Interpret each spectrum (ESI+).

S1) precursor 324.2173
57.071;6[C4H9+]  58.066;15  67.893;12  81.071;36[C6H9+]  84.081;24  85.066;6[C5H9O+]  86.097;7  95.086;8[C7H11+]  102.092;67  123.117;85[C9H15+]  124.120;6  140.144;7  143.094;37  145.050;28[C6H9O4+]  149.023;9[C8H5O3+]  171.126;10  184.133;16[C10H18NO2+]  193.139;18  202.108;100[C9H16NO4+]  203.112;8  227.140;6  245.150;10  258.170;7[C13H24NO4+ loss of C5H6]  282.974;6  284.186;10[C15H26NO4+ loss of C3H4]  285.184;9  302.196;12  324.217;9[C18H30NO4+ (precursor)]
-> Tentative composition C18H30NO4+. This scan alone may not settle the call. tR 2.6 min.

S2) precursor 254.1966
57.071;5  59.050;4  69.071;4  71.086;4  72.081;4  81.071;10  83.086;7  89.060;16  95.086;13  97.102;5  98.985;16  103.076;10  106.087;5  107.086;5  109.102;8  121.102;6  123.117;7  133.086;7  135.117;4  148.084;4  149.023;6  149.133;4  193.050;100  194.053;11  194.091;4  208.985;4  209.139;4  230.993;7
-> Unknown. tR 2.6 min.

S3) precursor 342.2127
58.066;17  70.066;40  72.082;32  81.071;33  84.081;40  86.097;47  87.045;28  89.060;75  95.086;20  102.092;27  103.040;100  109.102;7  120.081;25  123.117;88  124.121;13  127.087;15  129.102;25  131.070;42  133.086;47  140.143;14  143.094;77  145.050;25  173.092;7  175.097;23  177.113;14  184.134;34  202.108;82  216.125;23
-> Formula candidates: C14H32NO8+ (score 0.65, explains 86%). Under C14H32NO8+: assigned ions: 184.134 C10H18NO2+, 177.113 C8H17O4+, 175.097 C8H15O4+, 145.050 C6H9O4+, 133.086 C6H13O3+, 131.070 C6H11O3+, 123.117 C9H15+, 109.102 C8H13+, 103.040 C4H7O3+, 95.086 C7H11+, 89.060 C4H9O2+, 87.045 C4H7O2+, 81.071 C6H9+. tR 2.6 min.

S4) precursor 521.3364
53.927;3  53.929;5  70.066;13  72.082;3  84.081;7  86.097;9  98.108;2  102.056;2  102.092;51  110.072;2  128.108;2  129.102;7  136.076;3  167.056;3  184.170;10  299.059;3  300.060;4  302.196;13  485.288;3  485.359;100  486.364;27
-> Low-mass fragments fit 129.102 C6H13N2O+, 102.092 C5H12NO+, 86.097 C5H12N+, 84.081 C5H10N+, 70.066 C4H8N+. tR 2.5 min.

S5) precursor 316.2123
85.065;4  102.092;3  123.117;6[C9H15+]  144.066;2  159.065;13[C7H11O4+]  176.092;32[C7H14NO4+]  216.123;100[C10H18NO4+]  217.127;9  260.149;2  316.212;52[C16H30NO5+ (precursor)]
-> Tentatively COC(=O)CCC(=O)OCCN1C(C)(C)CC(O)CC1(C)C (C16H29NO5, [M+H]+). tR 2.6 min.
Structure candidates for C16H29NO5 [M+H]+, most likely first: 65% COC(=O)CCC(=O)OCCN1C(C)(C)CC(O)CC1(C)C; 6% C=C(CC(=O)OC)OOCCN1C(C)(C)CC(O)CC1(C)C; 3% COC(=O)CCC(=O)OCCN1C(C)(C)CCC(O)C1(C)C; 26% none of these

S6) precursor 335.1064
58.066;10[C3H8N+]  67.946;16  70.066;25[C4H8N+]  72.082;34[C4H10N+]  81.071;37[C6H9+]  84.081;32[C5H10N+]  86.097;26[C5H12N+]  102.092;89[C5H12NO+]  116.071;11[C5H10NO2+]  117.070;18[C9H9+]  120.081;15[C8H10N+]  123.117;84[C9H15+]  124.120;11  129.102;10[C6H13N2O+]  143.094;46  145.050;26[C6H9O4+]  159.092;29[C10H11N2+]  184.134;29  193.138;23  202.108;100  203.081;11[C11H11N2O2+]  203.111;14  217.137;10  284.185;15  285.184;12  302.197;11  324.218;12  335.106;53[C16H19N2O4S+ (precursor)]
-> Tentative composition C16H19N2O4S+. This scan alone may not settle the call. tR 2.6 min.

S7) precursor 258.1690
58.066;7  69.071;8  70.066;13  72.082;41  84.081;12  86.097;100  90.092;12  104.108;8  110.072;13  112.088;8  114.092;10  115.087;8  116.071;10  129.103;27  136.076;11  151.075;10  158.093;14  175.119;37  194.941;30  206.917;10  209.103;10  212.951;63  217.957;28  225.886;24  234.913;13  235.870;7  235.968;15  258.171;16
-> Tentative composition C13H24NO4+. This scan alone may not settle the call. tR 2.4 min.

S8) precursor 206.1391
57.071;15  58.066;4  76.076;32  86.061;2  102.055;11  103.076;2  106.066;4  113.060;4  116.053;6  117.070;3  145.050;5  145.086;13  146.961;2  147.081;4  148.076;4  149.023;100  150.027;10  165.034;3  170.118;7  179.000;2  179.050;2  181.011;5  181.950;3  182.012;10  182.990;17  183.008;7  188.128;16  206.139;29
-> The ion is C9H20NO4+. tR 2.4 min.

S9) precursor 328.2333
86.061;2  89.060;100[C4H9O2+]  90.064;3  98.985;16  107.071;3  123.117;2  133.086;76[C6H13O3+]  134.089;4  177.112;16[C8H17O4+]  195.123;4[C8H19O5+]  239.149;3  283.175;14[C12H27O7+ loss of C2H7N]
-> Tentatively CCOCCOCCOCCOCCOCCOCCO (C14H30O7, [M+NH4]+). tR 2.6 min.
Structure candidates for C14H30O7 [M+NH4]+, most likely first: 50% CCOCCOCCOCCOCCOCCOCCO; 50% none of these

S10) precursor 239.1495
72.082;16  81.071;3  89.060;100[C4H9O2+]  90.064;3  90.092;3  95.086;4  107.071;9[C4H11O3+]  130.087;3  133.065;3  133.086;36[C6H13O3+]  149.023;3  149.060;3  151.097;3  177.112;3  179.071;10  193.050;4  195.123;12[C8H19O5+ loss of C2H4O]  203.912;10  205.928;3  215.915;3  215.934;3  233.922;10  239.146;5
-> Tentatively pentaethylene glycol, OCCOCCOCCOCCOCCO or a related isomer (C10H22O6, [M+H]+). tR 2.5 min.
Structure candidates for C10H22O6 [M+H]+, most likely first: 45% pentaethylene glycol, OCCOCCOCCOCCOCCO; 55% none of these

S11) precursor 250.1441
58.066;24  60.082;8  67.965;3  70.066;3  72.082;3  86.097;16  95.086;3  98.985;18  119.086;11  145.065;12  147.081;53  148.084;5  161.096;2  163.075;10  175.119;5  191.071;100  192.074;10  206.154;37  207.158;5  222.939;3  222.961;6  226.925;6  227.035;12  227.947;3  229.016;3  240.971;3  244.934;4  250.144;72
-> Neutral losses: CO2 to 206.154, C3H9N to 191.071. Formula candidates: C14H20NO3+ (score 0.70, explains 54%). Top candidate: [M+H]+ of C14H19NO3. Under C14H20NO3+: main product ions: 206.154 C13H20NO+, 191.071 C11H11O3+, 163.075 C10H11O2+, 147.081 C10H11O+, 145.065 C10H9O+, 119.086 C9H11+, 86.097 C5H12N+, 60.082 C3H10N+, 58.066 C3H8N+. tR 2.5 min.

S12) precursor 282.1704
58.066;10  60.082;32  81.071;14[C6H9+]  84.082;7  89.060;36  95.086;6[C7H11+]  117.070;6[C9H9+]  123.117;24[C9H15+]  131.086;13[C10H11+]  133.065;5[C9H9O+]  133.086;13  133.102;9[C10H13+]  140.144;4  143.094;13  145.050;7[C6H9O4+]  149.096;20[C10H13O+]  159.081;56  160.084;6  161.096;37[C11H13O+]  171.126;8  177.091;100[C11H13O2+]  178.095;10  202.108;19[C9H16NO4+ loss of C6H8]  205.086;14[C12H13O3+ loss of C3H11NO]  216.123;7[C10H18NO4+ loss of C5H6]  231.900;6  258.170;5  282.170;36[C15H24NO4+ (precursor)]
-> Tentative composition C15H24NO4+. tR 2.6 min.

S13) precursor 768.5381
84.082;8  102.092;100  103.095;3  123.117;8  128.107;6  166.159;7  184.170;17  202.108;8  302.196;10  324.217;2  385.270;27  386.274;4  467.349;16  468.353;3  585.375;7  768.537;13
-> Low-mass fragments fit 166.159 C11H20N+, 128.107 C7H14NO+, 123.117 C9H15+, 102.092 C5H12NO+, 84.082 C5H10N+. tR 2.5 min.

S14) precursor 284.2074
57.071;8[C4H9+]  69.071;7[C5H9+]  70.066;8  72.082;13  81.071;10[C6H9+]  83.086;11[C6H11+]  84.081;9  89.060;100[C4H9O2+]  95.086;10[C7H11+]  107.071;7[C4H11O3+]  109.102;7[C8H13+]  117.070;9[C9H9+]  123.117;14[C9H15+]  133.086;87[C6H13O3+]  151.096;8[C6H15O4+]  160.977;7  177.113;11  184.134;23[C10H18NO2+]  195.123;6[C8H19O5+ loss of C4H11NO]  231.900;15  236.878;9  239.149;32[C10H23O6+ loss of C2H7N]  243.852;8  246.912;7  259.895;7  260.927;10  260.978;7  261.888;7
-> The ion is C12H30NO6+. Likely class: Organooxygen compounds. This scan alone may not settle the call. tR 2.5 min.

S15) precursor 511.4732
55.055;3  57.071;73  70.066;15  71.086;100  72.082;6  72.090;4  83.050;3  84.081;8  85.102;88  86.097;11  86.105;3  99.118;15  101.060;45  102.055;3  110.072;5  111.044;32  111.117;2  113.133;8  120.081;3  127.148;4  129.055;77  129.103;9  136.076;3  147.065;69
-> Low-mass fragments fit 129.103 C6H13N2O+, 129.055 C6H9O3+, 113.133 C8H17+, 111.044 C6H7O2+, 110.072 C5H8N3+, 101.060 C5H9O2+, 99.118 C7H15+, 86.097 C5H12N+, 85.102 C6H13+, 84.081 C5H10N+, 72.082 C4H10N+, 71.086 C5H11+, 70.066 C4H8N+. tR 2.6 min.

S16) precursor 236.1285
57.071;5[C4H9+]  58.066;6[C3H8N+]  60.082;13[C3H10N+]  70.066;2  81.071;4[C6H9+]  83.086;3  86.097;3  95.086;4[C7H11+]  97.102;3  109.102;3  120.081;23[C8H10N+]  121.102;3[C9H13+]  131.974;3  133.065;4[C9H9O+]  135.117;3[C10H15+]  174.085;3  177.055;81[C10H9O3+ loss of C3H9N]  178.058;8  179.107;7[C11H15O2+ loss of C2H3NO]  188.925;8  192.138;4[C12H18NO+ loss of CO2]  193.930;10  207.054;3  211.941;35  213.922;4  213.941;6  219.211;3  236.128;100[C13H18NO3+ (precursor)]
-> Tentative composition C13H18NO3+. This spectrum alone may not be enough to confirm it. tR 2.4 min.

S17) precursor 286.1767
63.001;4  70.066;50[C4H8N+]  72.082;11[C4H10N+]  84.081;4[C5H10N+]  86.097;7[C5H12N+]  98.985;5  118.087;2  125.000;5  129.102;4[C6H13N2O+]  141.102;50[C7H13N2O+]  142.106;3  160.977;7  169.097;22[C8H13N2O2+]  215.139;100[C10H19N2O3+ loss of C3H5NO]  216.142;9  222.969;2  243.852;5  246.912;4  261.888;4  264.922;3  269.928;3
-> Tentatively Ala-Pro-Val, CC(N)C(=O)N1CCCC1C(=O)NC(C(=O)O)C(C)C or a related isomer (C13H23N3O4, [M+H]+). tR 2.4 min.
Structure candidates for C13H23N3O4 [M+H]+, most likely first: 62% Ala-Pro-Val, CC(N)C(=O)N1CCCC1C(=O)NC(C(=O)O)C(C)C; 38% none of these

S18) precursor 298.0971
70.066;3  72.082;14[C4H10N+]  84.960;3  86.097;2  87.045;4[C4H7O2+]  89.060;4  95.086;2  103.040;7[C4H7O3+]  120.081;17[C8H10N+]  121.086;4  131.071;6[C6H11O3+]  133.086;7  136.062;100[C5H6N5+]  137.067;4  145.032;4  158.118;4  207.124;4[C10H15N4O+ loss of CHNO2S]  253.881;2
-> Tentatively 5'-methylthioadenosine, CSCC1OC(n2cnc3c(N)ncnc32)C(O)C1O (C11H15N5O3S, [M+H]+). Likely class: 5'-deoxyribonucleosides. tR 2.5 min.
Structure candidates for C11H15N5O3S [M+H]+, most likely first: 64% 5'-methylthioadenosine, CSCC1OC(n2cnc3c(N)ncnc32)C(O)C1O; 4% CSCC1OCC(O)(n2cnc3c(N)ncnc32)C1O; 32% none of these

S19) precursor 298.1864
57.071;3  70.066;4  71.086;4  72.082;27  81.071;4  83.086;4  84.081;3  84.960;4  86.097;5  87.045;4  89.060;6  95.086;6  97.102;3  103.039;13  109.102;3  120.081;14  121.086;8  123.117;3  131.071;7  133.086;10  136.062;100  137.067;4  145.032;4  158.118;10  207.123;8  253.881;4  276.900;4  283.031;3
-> Tentative composition C12H28NO7+. This spectrum alone may not be enough to confirm it. Some main peaks are unassigned, so the spectrum may be mixed. tR 2.5 min.

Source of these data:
Acquired on: Q Exactive Plus
Run type: pooled QC
Title: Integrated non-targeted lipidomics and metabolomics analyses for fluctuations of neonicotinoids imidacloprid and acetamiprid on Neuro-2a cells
